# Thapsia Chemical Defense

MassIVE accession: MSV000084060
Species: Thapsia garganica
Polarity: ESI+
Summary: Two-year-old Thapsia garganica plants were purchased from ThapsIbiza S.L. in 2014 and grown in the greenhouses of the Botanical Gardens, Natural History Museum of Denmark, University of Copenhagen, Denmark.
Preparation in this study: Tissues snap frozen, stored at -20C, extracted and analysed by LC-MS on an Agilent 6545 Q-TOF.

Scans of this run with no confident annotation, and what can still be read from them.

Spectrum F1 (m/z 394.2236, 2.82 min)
377.1958   5 "C21H29O6+"
345.1697   19 "C20H25O5+"
317.1747   10 "C19H25O4+"
313.1433   5 "C19H21O4+"
285.1486   11 "C18H21O3+"
271.1695   6 "C18H23O2+"
241.0705   21 "C11H13O6+"
209.0443   8 "C10H9O5+"
181.0495   9 "C9H9O4+"
137.1323   100 "C10H17+"
81.0692   8 "C6H9+"
Annotation: Ion formula probably C21H32NO6+. (p = 0.65)

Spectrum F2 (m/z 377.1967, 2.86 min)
345.1697   10 "C20H25O5+"
327.1594   3
317.1734   9 "C19H25O4+"
313.1427   3
285.1471   17 "C18H21O3+"
271.1703   4
241.0705   11 "C11H13O6+"
211.1480   3
209.0444   9 "C10H9O5+"
181.0494   17 "C9H9O4+"
137.1772   5
137.1324   100 "C10H17+"
95.0849   5 "C7H11+"
81.0695   13 "C6H9+"
Annotation: Likely formula C21H28O6 ([M+H]+, ion C21H29O6+). (p = 0.76)

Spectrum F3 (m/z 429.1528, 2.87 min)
429.1524   100 "C21H26NaO8+ (precursor)"
329.0996   37
313.1041   12 "C16H18NaO5+"
307.1169   9 "C16H19O6+"
291.1227   36 "C16H19O5+"
289.1077   2 "C16H17O5+"
263.0908   2 "C14H15O5+"
261.1111   5 "C15H17O4+"
247.0967   3 "C14H15O4+"
235.0958   3 "C13H15O4+"
235.0595   5 "C12H11O5+"
233.1171   3 "C14H17O3+"
219.1009   2 "C13H15O3+"
209.0794   5 "C11H13O4+"
207.0649   3 "C11H11O4+"
191.0702   3 "C11H11O3+"
139.0357   4 "C5H8NaO3+"
83.0487   22 "C5H7O+"
Annotation: Likely formula C21H26O8 ([M+Na]+, ion C21H26NaO8+). (p = 0.81)

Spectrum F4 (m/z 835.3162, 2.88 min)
429.1519   33
329.0992   78 "C16H18NaO6+"
313.1039   17 "C16H18NaO5+"
307.1172   8 "C16H19O6+"
291.1229   45 "C16H19O5+"
289.1067   7 "C16H17O5+"
263.0904   7 "C14H15O5+"
261.1124   11 "C15H17O4+"
247.0958   8 "C14H15O4+"
235.0960   8 "C13H15O4+"
235.0590   18 "C12H11O5+"
233.1165   8 "C14H17O3+"
219.1008   15 "C13H15O3+"
209.0804   12 "C11H13O4+"
191.0697   8 "C11H11O3+"
83.0487   100 "C5H7O+"
55.0536   8 "C4H7+"
43.0174   6 "C2H3O+"
Annotation: Likely formula C21H26O8 ([2M+Na]+, ion C42H52NaO16+). Another ion of the same compound would help confirm this. (p = 0.73)

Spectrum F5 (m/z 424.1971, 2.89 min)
217.0853   10 "C13H13O3+"
207.0645   13 "C11H11O4+"
191.0699   18 "C11H11O3+"
189.0902   26 "C12H13O2+"
179.0703   17 "C10H11O3+"
177.0545   12 "C10H9O3+"
165.0542   21 "C9H9O3+"
161.0954   11 "C11H13O+"
161.0599   12 "C10H9O2+"
149.0591   19 "C9H9O2+"
137.0599   28 "C8H9O2+"
133.0647   59 "C9H9O+"
109.0646   14 "C7H9O+"
105.0693   18 "C8H9+"
83.0492   11 "C5H7O+"
55.0538   37 "C4H7+"
43.0537   31 "C3H7+"
43.0175   100 "C2H3O+"
Annotation: Likely formula C21H26O8 ([M+NH4]+, ion C21H30NO8+). (p = 0.77)

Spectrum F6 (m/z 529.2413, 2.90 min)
529.2418   15 "C27H38NaO9+ (precursor)"
427.1732   5
367.1514   17 "C20H24NaO5+"
340.1601   6
339.1569   100
279.1343   11 "C17H20NaO2+"
267.0990   22 "C15H16NaO3+"
249.0887   63 "C15H14NaO2+"
239.1030   6 "C14H16NaO2+"
179.0829   17
157.1011   10 "C12H13+"
123.0413   83 "C5H8NaO2+"
111.0044   3
83.0100   16 "C2H4NaO2+"
Annotation: Ion formula probably C27H38NaO9+. (p = 0.57).
Ranked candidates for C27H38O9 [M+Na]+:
- 0.21 CC=C(C)C(=O)OC1C=C(C)C2C3OC(=O)C(C)(O)C3C(OC(=O)C(C)CC)CC(C)(OC(C)=O)C12
- 0.79 other

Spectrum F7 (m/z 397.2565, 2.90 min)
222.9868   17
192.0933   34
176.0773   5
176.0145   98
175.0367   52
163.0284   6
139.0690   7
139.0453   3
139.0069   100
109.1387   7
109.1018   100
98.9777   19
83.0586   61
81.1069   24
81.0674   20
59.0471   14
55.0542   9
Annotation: Ion formula probably C22H37O6+. This scan alone may not settle the call. Some main peaks are unassigned, so the spectrum may be mixed.

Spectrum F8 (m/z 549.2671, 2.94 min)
387.1747   11
299.1258   57
241.1225   9 "C16H17O2+"
209.0963   5 "C15H13O+"
199.1116   20 "C14H15O+"
175.1117   13 "C12H15O+"
157.1003   85 "C12H13+"
156.0923   6
142.0778   12 "C11H10+•"
141.0705   5 "C11H9+"
133.1017   13 "C10H13+"
131.0838   5
129.0707   13
125.0531   6
125.0206   100 "C4H6NaO3+"
117.0715   6
111.0412   12 "C4H8NaO2+"
109.0651   5 "C7H9O+"
Annotation: Ion formula probably C27H42NaO10+. This scan alone may not settle the call. (p = 0.69)

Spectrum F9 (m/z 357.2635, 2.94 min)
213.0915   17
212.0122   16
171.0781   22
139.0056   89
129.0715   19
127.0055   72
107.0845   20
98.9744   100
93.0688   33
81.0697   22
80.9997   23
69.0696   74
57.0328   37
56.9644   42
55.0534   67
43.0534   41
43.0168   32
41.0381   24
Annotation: Ion formula probably C20H37O5+. Some main peaks are unassigned, so the spectrum may be mixed.

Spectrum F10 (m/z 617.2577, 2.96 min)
281.1147   14 "C16H18NaO3+"
277.1072   21 "C15H17O5+"
259.0960   18 "C15H15O4+"
231.1018   26 "C14H15O3+"
217.0861   12 "C13H13O3+"
213.0913   45 "C14H13O2+"
203.1069   12 "C13H15O2+"
189.0910   100 "C12H13O2+"
188.0820   15 "C12H12O2+•"
185.0959   17 "C13H13O+"
171.0796   36 "C12H11O+"
161.0954   47 "C11H13O+"
143.0853   48 "C11H11+"
83.0492   37 "C5H7O+"
71.0489   16 "C4H7O+"
55.0542   17 "C4H7+"
43.0539   19 "C3H7+"
43.0174   30 "C2H3O+"
Annotation: [M+Na]+ of C30H42O12; best candidate, uncertain: CC=C(C)C(=O)OC1C(C)=C2C(C1OC(=O)CCC)C(C)(OC(C)=O)CC(OC(=O)CCC)C1(O)C2OC(=O)C1(C)O. This scan alone may not settle the call. (p = 0.64).
Ranked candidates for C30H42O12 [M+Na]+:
- 0.64 CC=C(C)C(=O)OC1C(C)=C2C(C1OC(=O)CCC)C(C)(OC(C)=O)CC(OC(=O)CCC)C1(O)C2OC(=O)C1(C)O
- 0.36 other

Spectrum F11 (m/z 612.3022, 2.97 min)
612.2999   8 "C30H46NO12+ (precursor)"
535.2529   6 "C28H39O10+"
495.2223   19 "C25H35O10+"
447.2004   12 "C24H31O8+"
435.2017   100 "C23H31O8+"
365.1599   8 "C19H25O7+"
347.1475   20 "C19H23O6+"
321.1332   5 "C17H21O6+"
319.1537   13 "C18H23O5+"
277.1068   17 "C15H17O5+"
259.0966   15 "C15H15O4+"
231.1371   6 "C15H19O2+"
231.1015   11 "C14H15O3+"
217.0861   11 "C13H13O3+"
215.1072   5 "C14H15O2+"
161.0963   6 "C11H13O+"
143.0851   18 "C11H11+"
83.0492   7 "C5H7O+ (piece *C(=O)C(C)=CC)"
Annotation: [M+NH4]+ of C30H42O12, probably CC=C(C)C(=O)OC1C(C)=C2C(C1OC(=O)CCC)C(C)(OC(C)=O)CC(OC(=O)CCC)C1(O)C2OC(=O)C1(C)O. (p = 0.72).
Ranked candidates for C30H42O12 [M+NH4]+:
- 0.72 CC=C(C)C(=O)OC1C(C)=C2C(C1OC(=O)CCC)C(C)(OC(C)=O)CC(OC(=O)CCC)C1(O)C2OC(=O)C1(C)O
- 0.28 other

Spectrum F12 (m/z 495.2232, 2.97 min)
277.1067   37 "C15H17O5+"
259.0962   22 "C15H15O4+"
251.0911   27 "C13H15O5+"
249.1112   19 "C14H17O4+"
231.1014   62 "C14H15O3+"
217.0855   53 "C13H13O3+"
213.0907   18 "C14H13O2+"
205.0858   35 "C12H13O3+"
199.0751   27 "C13H11O2+"
189.0908   100 "C12H13O2+"
173.0956   19 "C12H13O+"
171.0800   19 "C12H11O+"
161.0957   49 "C11H13O+"
160.0881   41 "C11H12O+•"
147.0805   19 "C10H11O+"
143.0856   61 "C11H11+"
71.0488   35 "C4H7O+"
43.0175   29 "C2H3O+"
Annotation: Likely formula C25H34O10 ([M+H]+, ion C25H35O10+). Another ion of the same compound would help confirm this. (p = 0.80)

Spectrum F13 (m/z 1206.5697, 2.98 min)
435.2005   100 "C23H31O8+"
365.1582   27 "C19H25O7+"
347.1479   68 "C19H23O6+"
321.1319   17 "C17H21O6+"
319.1551   29 "C21H21NO2+•"
277.1062   84 "C15H17O5+"
259.0973   41 "C18H13NO+•"
231.1362   16 "C15H19O2+"
231.1004   54 "C14H15O3+"
217.0859   53 "C13H13O3+"
215.1059   25 "C14H15O2+"
213.0905   16 "C14H13O2+"
205.0854   30 "C12H13O3+"
199.0744   23 "C13H11O2+"
189.0905   36 "C12H13O2+"
161.0954   27 "C11H13O+"
143.0855   71 "C11H11+"
83.0491   30 "C5H7O+"
Annotation: Likely formula C30H42O12 ([2M+NH4]+, ion C60H88NO24+). Another ion of the same compound would help confirm this. (p = 0.90)

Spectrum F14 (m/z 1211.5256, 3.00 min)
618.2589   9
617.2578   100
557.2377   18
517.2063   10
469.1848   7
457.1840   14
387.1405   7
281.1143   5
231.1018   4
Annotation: Ion formula probably C60H84NaO24+. Some main peaks are unassigned, so the spectrum may be mixed.

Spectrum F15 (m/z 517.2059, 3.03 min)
517.2043   9 "C25H34NaO10+ (precursor)"
417.1516   33
291.1230   24 "C16H19O5+"
227.0872   4
209.0775   3
194.0830   5
194.0692   6
181.0835   100 "C8H14NaO3+"
159.1020   7 "C8H15O3+"
111.0408   5 "C4H8NaO2+"
83.0491   37 "C5H7O+"
Annotation: Likely formula C25H34O10 ([M+Na]+, ion C25H34NaO10+). (p = 0.85).
Ranked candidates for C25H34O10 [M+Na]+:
- 0.48 CC=C(C)C(=O)OC(c1cc(OC)c2c(c1)OCO2)C(C)OC(=O)C(C)(O)C(C)OC(=O)CCC
- 0.09 CC=C(C)C(=O)OC(c1cc(OC)c2c(c1)OCO2)C(C)OC(=O)C(O)C(C)OC(=O)CC(C)C
- 0.03 COc1cc(C(OC(=O)C=C(C)C)C(C)OC(=O)C(O)C(C)OC(=O)CC(C)C)cc2c1OCO2
- 0.40 other

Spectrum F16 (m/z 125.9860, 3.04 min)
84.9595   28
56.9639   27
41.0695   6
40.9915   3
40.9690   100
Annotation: Likely inorganic or metal-containing ion. (p = 0.80)

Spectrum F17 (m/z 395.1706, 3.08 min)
377.1599   20 "C20H25O7+"
289.1067   4
279.1225   5 "C15H19O5+"
261.1118   6 "C15H17O4+"
209.0806   15 "C11H13O4+"
191.0695   3
187.0964   25 "C9H15O4+"
159.1012   100 "C8H15O3+"
71.0489   34 "C4H7O+"
43.0538   9 "C3H7+"
Annotation: Ion formula probably C20H27O8+. (p = 0.51).
Ranked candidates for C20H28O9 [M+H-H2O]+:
- 0.18 CCCC(=O)OC(C)C(C)(O)C(=O)OC(C)C(O)c1cc(OC)c2c(c1)OCO2
- 0.82 other

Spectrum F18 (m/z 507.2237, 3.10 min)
231.1016   7 "C14H15O3+"
213.0904   5 "C14H13O2+"
205.0857   6 "C12H13O3+"
199.0753   4
189.0906   15 "C12H13O2+"
185.0957   4
171.0799   5 "C12H11O+"
161.0954   8 "C11H13O+"
147.0803   11 "C10H11O+"
143.0852   11 "C11H11+"
128.0621   5
83.0488   56 "C5H7O+"
55.0537   100 "C4H7+"
43.0532   4
43.0174   25 "C2H3O+"
Annotation: Ion formula probably C26H35O10+. (p = 0.59)

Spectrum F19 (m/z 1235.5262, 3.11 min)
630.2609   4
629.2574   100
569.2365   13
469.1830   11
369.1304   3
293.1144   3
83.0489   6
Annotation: Ion formula probably C62H84NaO24+. Some main peaks are unassigned, so the spectrum may be mixed.

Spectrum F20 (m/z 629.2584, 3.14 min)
237.0882   9 "C14H14NaO2+"
231.1013   16 "C14H15O3+"
213.0910   32 "C14H13O2+"
205.0858   8 "C12H13O3+"
203.1069   7 "C13H15O2+"
199.0757   8 "C13H11O2+"
189.0905   52 "C12H13O2+"
188.0823   7
185.0952   10 "C13H13O+"
173.0954   8 "C12H13O+"
171.0795   20 "C12H11O+"
161.0958   27 "C11H13O+"
147.0808   10 "C10H11O+"
143.0853   32 "C11H11+"
83.0492   100 "C5H7O+"
71.0484   6 "C4H7O+"
55.0538   44 "C4H7+"
43.0174   19 "C2H3O+"
Annotation: Ion formula probably C31H42NaO12+. This scan alone may not settle the call. (p = 0.79)

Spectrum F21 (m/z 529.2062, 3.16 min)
193.0832   21 "C9H14NaO3+"
83.0940   3
83.0490   100 "C5H7O+"
55.0538   47 "C4H7+"
Annotation: [M+Na]+ of C26H34O10; best candidate, uncertain: Neohelmanthicin A, CC=C(C)C(=O)OC(c1cc(OC)c2c(c1)OCO2)C(C)OC(=O)C(C)(O)C(C)OC(=O)C(C)=CC. (p = 0.60).
Ranked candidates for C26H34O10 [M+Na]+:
- 0.60 Neohelmanthicin A, CC=C(C)C(=O)OC(c1cc(OC)c2c(c1)OCO2)C(C)OC(=O)C(C)(O)C(C)OC(=O)C(C)=CC
- 0.40 other

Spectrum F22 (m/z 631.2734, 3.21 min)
281.1113   25
277.1053   22
233.0790   24 "C11H14NaO4+"
231.1020   37 "C14H15O3+"
215.1059   28 "C14H15O2+"
213.0901   65 "C14H13O2+"
205.0849   30 "C12H13O3+"
189.0908   75 "C12H13O2+"
187.0722   22 "C10H12NaO2+"
185.0954   28 "C13H13O+"
172.0893   21
171.0805   56 "C12H11O+"
161.0966   43 "C11H13O+"
159.0802   21 "C11H11O+"
143.0851   52 "C11H11+"
85.0641   39 "C5H9O+"
83.0487   92 "C5H7O+"
57.0693   100 "C4H9+"
Annotation: Ion formula probably C31H44NaO12+. This scan alone may not settle the call. (p = 0.69)

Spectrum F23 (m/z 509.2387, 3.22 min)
251.0918   22 "C13H15O5+"
231.1007   29 "C14H15O3+"
213.0895   22 "C14H13O2+"
205.0853   17 "C12H13O3+"
203.1060   14 "C13H15O2+"
189.0908   42 "C12H13O2+"
171.0803   22 "C12H11O+"
161.0958   35 "C11H13O+"
160.0876   29 "C11H12O+•"
147.0798   32 "C10H11O+"
145.0640   14 "C10H9O+"
143.0849   43 "C11H11+"
128.0603   21
85.0644   15 "C5H9O+"
57.0695   100 "C4H9+"
43.0533   16 "C3H7+"
43.0174   72 "C2H3O+"
41.0377   13 "C3H5+"
Annotation: Ion formula probably C26H37O10+. (p = 0.86)

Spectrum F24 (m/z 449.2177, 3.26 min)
273.9553   11
159.0789   11
147.0803   26 "C10H11O+"
143.0861   16 "C11H11+"
123.1177   15
112.9991   86
97.1011   26 "C7H13+"
95.0965   16
95.0847   47 "C7H11+"
91.0527   17
83.0477   12
81.0692   33 "C6H9+"
69.0685   29
67.0537   100 "C5H7+"
61.0076   15
57.0696   73 "C4H9+"
57.0336   44 "C3H5O+"
43.0177   49 "C2H3O+"
Annotation: Ion formula probably C24H33O8+. (p = 0.81)

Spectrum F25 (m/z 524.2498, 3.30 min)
389.1589   4
209.0804   5 "C11H13O4+"
199.0961   13 "C10H15O4+"
171.1009   30 "C9H15O3+"
83.0928   4
83.0487   100 "C5H7O+"
55.0535   12 "C4H7+"
Annotation: Likely formula C26H34O10 ([M+NH4]+, ion C26H38NO10+). Class: Benzodioxoles. (p = 0.83).
Ranked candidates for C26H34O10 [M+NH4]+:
- 0.53 Neohelmanthicin A, CC=C(C)C(=O)OC(c1cc(OC)c2c(c1)OCO2)C(C)OC(=O)C(C)(O)C(C)OC(=O)C(C)=CC
- 0.04 CC=C(C)C(=O)OC(c1cc(OC)c2c(c1)OCO2)C(C)OC(=O)C(C)(OC(=O)C(C)=CC)C(C)O
- 0.43 other
